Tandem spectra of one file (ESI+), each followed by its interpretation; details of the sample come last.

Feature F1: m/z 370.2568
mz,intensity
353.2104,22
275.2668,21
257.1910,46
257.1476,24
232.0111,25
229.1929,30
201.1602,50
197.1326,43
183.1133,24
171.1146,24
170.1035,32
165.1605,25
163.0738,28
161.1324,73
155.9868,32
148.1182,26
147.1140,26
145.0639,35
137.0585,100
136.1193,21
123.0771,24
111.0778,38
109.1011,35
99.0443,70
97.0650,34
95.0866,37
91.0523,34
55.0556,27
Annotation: Tentative composition C20H36NO5+. This spectrum alone may not be enough to confirm it.

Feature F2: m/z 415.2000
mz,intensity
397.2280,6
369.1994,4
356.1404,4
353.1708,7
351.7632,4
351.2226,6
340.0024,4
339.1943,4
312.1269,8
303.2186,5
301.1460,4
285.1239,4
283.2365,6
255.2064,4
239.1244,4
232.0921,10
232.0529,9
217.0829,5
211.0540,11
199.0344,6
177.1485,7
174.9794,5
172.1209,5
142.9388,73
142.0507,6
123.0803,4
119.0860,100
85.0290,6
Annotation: Fragments with one fitting formula: 119.0860 C9H11+, 85.0290 C4H5O2+.

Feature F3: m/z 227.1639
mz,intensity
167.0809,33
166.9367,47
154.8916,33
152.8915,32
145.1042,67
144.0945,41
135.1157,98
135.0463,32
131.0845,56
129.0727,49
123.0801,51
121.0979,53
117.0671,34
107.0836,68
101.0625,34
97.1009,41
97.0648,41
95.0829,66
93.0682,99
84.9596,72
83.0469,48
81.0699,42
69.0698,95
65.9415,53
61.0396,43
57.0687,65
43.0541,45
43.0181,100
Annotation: The ion is C13H23O3+. Much of the strong signal is not assigned to this ion.

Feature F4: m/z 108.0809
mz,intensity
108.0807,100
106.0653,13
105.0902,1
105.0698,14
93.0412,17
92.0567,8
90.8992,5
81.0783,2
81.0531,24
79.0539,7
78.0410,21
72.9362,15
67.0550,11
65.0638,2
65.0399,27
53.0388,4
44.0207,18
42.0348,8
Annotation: The ion is C7H10N+.

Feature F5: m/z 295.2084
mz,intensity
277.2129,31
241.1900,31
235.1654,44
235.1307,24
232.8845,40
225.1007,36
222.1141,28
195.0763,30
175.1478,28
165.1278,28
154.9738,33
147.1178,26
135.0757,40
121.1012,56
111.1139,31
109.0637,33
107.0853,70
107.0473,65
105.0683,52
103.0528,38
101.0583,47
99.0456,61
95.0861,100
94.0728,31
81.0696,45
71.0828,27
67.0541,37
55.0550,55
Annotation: Fragments with one fitting formula: 165.1278 C11H17O+, 147.1178 C11H15+, 121.1012 C9H13+, 107.0853 C8H11+, 95.0861 C7H11+, 81.0696 C6H9+, 67.0541 C5H7+, 55.0550 C4H7+.

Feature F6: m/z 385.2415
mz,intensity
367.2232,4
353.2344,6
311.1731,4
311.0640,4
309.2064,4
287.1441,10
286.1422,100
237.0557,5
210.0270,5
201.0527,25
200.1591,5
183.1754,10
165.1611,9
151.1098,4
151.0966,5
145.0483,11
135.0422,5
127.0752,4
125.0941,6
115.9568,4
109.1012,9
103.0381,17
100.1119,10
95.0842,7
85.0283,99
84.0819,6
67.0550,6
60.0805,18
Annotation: Fragments with one fitting formula: 109.1012 C8H13+, 103.0381 C4H7O3+, 100.1119 C6H14N+, 85.0283 C4H5O2+, 67.0550 C5H7+, 60.0805 C3H10N+. Commonly read as 85.0283 (the acylcarnitine marker), though other structures fit.

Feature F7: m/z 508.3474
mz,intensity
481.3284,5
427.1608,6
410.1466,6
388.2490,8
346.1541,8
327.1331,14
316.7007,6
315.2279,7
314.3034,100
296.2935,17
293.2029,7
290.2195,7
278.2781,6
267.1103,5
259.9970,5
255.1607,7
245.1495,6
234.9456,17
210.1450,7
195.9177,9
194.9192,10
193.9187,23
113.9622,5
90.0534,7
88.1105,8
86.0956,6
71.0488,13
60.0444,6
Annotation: Fragments with one fitting formula: 86.0956 C5H12N+, 60.0444 C2H6NO+.

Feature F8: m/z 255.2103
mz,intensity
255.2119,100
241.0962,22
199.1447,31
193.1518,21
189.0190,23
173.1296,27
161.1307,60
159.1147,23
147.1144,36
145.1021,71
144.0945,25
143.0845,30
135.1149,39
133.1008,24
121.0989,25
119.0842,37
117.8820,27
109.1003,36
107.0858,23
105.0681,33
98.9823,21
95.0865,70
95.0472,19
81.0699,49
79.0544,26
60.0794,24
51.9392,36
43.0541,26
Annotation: Tentative composition C19H27+. Much of the strong signal is not assigned to this ion.

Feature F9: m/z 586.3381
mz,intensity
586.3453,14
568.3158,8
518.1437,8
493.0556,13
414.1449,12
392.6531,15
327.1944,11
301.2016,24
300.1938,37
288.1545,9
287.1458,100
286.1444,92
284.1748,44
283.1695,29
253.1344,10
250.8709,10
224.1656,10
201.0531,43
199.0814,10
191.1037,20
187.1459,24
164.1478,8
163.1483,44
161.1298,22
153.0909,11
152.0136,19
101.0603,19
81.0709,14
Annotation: Fragments with one fitting formula: 163.1483 C12H19+, 101.0603 C5H9O2+, 81.0709 C6H9+.

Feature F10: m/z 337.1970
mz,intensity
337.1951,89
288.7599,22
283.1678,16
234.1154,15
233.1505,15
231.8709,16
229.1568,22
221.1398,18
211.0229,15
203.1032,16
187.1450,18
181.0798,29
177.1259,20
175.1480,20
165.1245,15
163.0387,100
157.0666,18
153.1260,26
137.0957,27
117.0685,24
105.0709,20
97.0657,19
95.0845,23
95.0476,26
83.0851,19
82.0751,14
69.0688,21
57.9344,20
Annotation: Fragments with one fitting formula: 105.0709 C8H9+, 97.0657 C6H9O+, 83.0851 C6H11+, 69.0688 C5H9+.

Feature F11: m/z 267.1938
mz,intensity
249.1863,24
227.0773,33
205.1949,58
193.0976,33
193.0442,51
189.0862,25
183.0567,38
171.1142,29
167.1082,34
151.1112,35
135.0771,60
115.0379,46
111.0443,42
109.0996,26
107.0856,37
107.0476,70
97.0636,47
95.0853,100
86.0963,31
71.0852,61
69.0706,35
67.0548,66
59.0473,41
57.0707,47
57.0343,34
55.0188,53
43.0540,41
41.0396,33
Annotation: Fragments with one fitting formula: 107.0856 C8H11+, 95.0853 C7H11+, 86.0963 C5H12N+, 71.0852 C5H11+, 69.0706 C5H9+, 67.0548 C5H7+, 57.0707 C4H9+, 57.0343 C3H5O+, 55.0188 C3H3O+, 43.0540 C3H7+, 41.0396 C3H5+. Commonly read as 86.0963 (leucine or isoleucine immonium), though other structures fit.

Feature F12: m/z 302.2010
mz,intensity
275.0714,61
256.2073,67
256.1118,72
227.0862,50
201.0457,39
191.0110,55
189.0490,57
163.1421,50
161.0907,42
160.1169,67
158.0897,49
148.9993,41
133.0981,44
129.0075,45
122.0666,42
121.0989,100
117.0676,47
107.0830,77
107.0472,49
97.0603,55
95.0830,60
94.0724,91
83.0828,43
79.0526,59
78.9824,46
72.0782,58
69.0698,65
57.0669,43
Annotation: Fragments with one fitting formula: 69.0698 C5H9+.

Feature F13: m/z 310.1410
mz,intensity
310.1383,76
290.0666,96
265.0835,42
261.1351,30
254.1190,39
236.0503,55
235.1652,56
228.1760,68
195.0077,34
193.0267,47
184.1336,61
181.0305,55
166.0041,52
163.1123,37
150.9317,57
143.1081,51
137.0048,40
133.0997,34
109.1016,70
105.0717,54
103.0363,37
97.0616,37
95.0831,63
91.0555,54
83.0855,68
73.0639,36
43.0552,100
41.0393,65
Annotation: Losses from the precursor: C2H7N to 265.0835. Fragments with one fitting formula: 163.1123 C11H15O+, 109.1016 C8H13+, 83.0855 C6H11+, 43.0552 C3H7+, 41.0393 C3H5+.

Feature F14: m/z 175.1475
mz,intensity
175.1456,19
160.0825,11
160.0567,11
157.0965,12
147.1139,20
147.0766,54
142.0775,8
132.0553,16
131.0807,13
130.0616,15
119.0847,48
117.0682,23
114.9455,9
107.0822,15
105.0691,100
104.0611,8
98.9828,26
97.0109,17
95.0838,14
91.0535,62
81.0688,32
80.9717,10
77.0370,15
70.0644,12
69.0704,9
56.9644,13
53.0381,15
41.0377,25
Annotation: Losses from the precursor: C4H8 to 119.0847. Fragments with one fitting formula: 69.0704 C5H9+, 53.0381 C4H5+, 41.0377 C3H5+.

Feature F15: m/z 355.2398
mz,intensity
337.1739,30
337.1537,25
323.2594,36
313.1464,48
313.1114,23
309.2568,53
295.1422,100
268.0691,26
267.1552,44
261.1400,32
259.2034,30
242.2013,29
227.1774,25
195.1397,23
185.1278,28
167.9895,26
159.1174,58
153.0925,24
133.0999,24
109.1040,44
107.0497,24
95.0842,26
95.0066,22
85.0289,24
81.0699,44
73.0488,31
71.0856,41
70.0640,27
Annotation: Fragments with one fitting formula: 159.1174 C12H15+, 107.0497 C7H7O+, 85.0289 C4H5O2+, 81.0699 C6H9+, 71.0856 C5H11+, 70.0640 C4H8N+. Commonly read as 70.0640 (proline immonium), though other structures fit.

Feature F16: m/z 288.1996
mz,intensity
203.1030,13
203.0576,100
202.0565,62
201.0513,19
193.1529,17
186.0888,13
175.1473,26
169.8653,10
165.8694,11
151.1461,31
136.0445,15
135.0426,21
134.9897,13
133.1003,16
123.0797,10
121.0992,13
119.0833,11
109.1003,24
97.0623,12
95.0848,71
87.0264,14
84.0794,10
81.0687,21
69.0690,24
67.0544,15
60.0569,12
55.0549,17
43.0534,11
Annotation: Fragments with one fitting formula: 69.0690 C5H9+, 67.0544 C5H7+, 55.0549 C4H7+, 43.0534 C3H7+.

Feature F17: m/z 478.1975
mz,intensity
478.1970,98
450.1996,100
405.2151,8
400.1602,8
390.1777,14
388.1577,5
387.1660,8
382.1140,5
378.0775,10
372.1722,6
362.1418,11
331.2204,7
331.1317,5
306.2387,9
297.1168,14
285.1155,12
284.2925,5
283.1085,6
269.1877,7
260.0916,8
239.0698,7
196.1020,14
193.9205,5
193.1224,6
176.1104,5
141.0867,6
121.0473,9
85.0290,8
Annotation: Losses from the precursor: CO to 450.1996. Fragments with one fitting formula: 85.0290 C4H5O2+.

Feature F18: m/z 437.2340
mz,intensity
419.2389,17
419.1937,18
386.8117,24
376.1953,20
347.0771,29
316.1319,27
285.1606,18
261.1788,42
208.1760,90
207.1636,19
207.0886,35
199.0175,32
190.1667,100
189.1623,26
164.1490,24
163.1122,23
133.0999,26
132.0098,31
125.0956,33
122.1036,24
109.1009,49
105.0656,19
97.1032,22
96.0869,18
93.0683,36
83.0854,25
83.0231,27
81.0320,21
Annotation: Fragments with one fitting formula: 163.1122 C11H15O+, 109.1009 C8H13+, 83.0854 C6H11+, 83.0231 C3H3N2O+.

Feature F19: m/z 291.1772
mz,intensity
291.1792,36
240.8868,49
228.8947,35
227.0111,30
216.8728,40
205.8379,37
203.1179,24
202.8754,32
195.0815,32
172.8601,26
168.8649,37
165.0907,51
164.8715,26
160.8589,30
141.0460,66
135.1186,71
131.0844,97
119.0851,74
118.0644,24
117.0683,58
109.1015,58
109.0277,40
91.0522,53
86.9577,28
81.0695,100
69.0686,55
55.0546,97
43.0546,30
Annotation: Fragments with one fitting formula: 119.0851 C9H11+, 109.1015 C8H13+, 81.0695 C6H9+, 69.0686 C5H9+, 55.0546 C4H7+, 43.0546 C3H7+.

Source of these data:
Species: Homo sapiens
Mass spectrometer: 6545 Q-TOF LC/MS
Study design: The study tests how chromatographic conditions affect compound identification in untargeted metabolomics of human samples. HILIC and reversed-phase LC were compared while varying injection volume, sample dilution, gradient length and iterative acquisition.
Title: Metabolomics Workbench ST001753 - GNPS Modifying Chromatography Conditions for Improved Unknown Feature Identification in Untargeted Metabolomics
